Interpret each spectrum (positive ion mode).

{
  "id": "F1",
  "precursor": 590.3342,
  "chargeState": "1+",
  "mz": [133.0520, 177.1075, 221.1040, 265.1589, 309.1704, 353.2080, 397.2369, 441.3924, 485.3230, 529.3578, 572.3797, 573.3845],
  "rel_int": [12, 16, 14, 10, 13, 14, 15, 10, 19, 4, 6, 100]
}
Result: Ion formula C25H52NO14+; adduct and structure open. A better scan would help confirm this. Much of the strong signal is not assigned to this ion. Retention 264 s.

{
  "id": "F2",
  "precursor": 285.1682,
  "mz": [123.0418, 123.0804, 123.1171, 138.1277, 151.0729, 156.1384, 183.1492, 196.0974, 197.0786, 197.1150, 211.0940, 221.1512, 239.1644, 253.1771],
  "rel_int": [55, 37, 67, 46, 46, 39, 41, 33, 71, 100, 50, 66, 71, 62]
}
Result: Tentative composition C15H25O5+. Retention 264 s.

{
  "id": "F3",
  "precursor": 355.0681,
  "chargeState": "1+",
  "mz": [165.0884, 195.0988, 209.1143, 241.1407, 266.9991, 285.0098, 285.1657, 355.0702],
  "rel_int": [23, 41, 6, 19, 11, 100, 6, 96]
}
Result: Reads as siloxane background ion. Retention 273 s.

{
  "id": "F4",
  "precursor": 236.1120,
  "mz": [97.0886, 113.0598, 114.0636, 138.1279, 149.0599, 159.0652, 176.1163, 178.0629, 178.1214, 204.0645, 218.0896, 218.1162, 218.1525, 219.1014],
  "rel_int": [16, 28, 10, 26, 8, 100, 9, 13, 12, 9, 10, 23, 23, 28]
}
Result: Low-mass fragments fit 138.1279 C9H16N+. No confident formula. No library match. Retention 275 s.

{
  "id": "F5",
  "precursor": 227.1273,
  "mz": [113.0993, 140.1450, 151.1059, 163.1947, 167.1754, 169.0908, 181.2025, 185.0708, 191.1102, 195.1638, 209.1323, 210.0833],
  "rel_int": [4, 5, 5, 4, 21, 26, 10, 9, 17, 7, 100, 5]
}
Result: Ion formula C12H19O4+; adduct and structure open. A better scan would help confirm this. Much of the strong signal is not assigned to this ion. Retention 290 s.

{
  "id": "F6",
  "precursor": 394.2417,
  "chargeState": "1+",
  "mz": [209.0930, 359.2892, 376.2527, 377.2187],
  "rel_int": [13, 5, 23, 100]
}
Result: Tentative formulas, best first: C18H36NO8+ (33% of fragment height). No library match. Retention 302 s.

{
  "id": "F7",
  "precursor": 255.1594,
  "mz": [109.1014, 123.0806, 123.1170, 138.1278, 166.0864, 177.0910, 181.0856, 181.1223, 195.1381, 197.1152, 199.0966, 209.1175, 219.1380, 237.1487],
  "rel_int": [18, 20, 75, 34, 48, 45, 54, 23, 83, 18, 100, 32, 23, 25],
  "ion": ["C8H13+", "C8H11O+", "C9H15+", "", "", "C11H13O2+ loss of C3H10O2", "C10H13O3+ loss of C4H10O", "C11H17O2+ loss of C3H6O2", "C12H19O2+ loss of C2H4O2", "", "C10H15O4+ loss of C4H8", "C12H17O3+ loss of C2H6O", "C14H19O2+ loss of 2 H2O", "C14H21O3+ loss of H2O"]
}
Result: Likely formula C14H22O4 ([M+H]+, ion C14H23O4+). Retention 304 s.
Structure candidates for C14H22O4 [M+H]+, most likely first: 14% C=C1C(=O)OC(CCCCCCCC)C1C(=O)O; 4% diethyl 2-[(E)-but-2-en-2-yl]-2-prop-2-enylpropanedioate, C=CCC(C(=O)OCC)(C(=O)OCC)C(C)=CC; 82% none of these

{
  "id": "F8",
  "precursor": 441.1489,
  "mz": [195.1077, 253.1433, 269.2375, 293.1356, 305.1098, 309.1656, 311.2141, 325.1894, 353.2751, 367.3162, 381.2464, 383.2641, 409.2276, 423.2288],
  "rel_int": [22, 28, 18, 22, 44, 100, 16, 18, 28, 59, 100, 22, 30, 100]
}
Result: Ion formula C22H26NaO8+; adduct and structure open. A better scan would help confirm this. Much of the strong signal is not assigned to this ion. Retention 325 s.

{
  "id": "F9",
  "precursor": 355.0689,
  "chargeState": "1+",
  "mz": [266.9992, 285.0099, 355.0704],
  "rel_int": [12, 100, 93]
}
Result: Reads as siloxane background ion. Retention 336 s.

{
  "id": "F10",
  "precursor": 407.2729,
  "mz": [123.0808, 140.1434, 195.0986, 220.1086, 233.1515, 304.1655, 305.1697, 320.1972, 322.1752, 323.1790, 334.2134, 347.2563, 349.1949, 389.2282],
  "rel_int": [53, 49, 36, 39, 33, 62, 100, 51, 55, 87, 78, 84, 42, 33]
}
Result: Low-mass fragments fit 140.1434 C9H18N+, 123.0808 C8H11O+. No confident formula. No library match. Retention 337 s.

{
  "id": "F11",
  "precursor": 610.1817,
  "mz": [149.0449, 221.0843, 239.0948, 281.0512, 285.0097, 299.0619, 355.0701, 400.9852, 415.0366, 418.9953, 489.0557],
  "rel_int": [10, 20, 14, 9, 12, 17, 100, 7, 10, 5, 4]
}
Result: Reads as siloxane background ion. A better scan would help confirm this. Retention 344 s.

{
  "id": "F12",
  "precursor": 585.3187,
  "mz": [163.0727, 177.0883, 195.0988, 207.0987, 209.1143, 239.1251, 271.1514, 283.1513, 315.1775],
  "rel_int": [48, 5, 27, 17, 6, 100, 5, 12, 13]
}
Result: Tentative formulas, best first: C35H46NaO6+ (100% of fragment height). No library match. Retention 352 s.

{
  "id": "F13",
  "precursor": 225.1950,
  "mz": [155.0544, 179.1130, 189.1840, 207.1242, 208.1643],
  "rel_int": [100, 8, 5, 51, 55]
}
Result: Tentative composition C13H25N2O+. A better scan would help confirm this. Much of the strong signal is not assigned to this ion. Retention 383 s.

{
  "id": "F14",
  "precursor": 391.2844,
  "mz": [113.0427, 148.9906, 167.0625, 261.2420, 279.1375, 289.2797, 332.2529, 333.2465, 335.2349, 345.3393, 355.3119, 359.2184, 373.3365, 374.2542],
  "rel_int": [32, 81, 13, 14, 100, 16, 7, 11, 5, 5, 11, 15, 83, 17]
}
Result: Tentative composition C24H39O4+. A better scan would help confirm this. Much of the strong signal is not assigned to this ion. Retention 392 s.

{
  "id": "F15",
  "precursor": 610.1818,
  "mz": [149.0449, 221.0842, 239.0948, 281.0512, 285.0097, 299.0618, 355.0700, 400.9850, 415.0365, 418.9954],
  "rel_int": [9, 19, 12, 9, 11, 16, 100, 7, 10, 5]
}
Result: Reads as siloxane background ion. A better scan would help confirm this. Retention 408 s.

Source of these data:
Species: Homo sapiens
MS platform: LTQ Orbitrap Velos
Study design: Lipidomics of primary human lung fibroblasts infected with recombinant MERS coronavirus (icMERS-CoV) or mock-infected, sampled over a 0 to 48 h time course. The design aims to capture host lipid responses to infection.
This injection: time: 12 h; treatment: mock infection (control); method: lipidomics LC-MS/MS, HSST3 column, positive mode; material: primary lung fibroblasts
Study: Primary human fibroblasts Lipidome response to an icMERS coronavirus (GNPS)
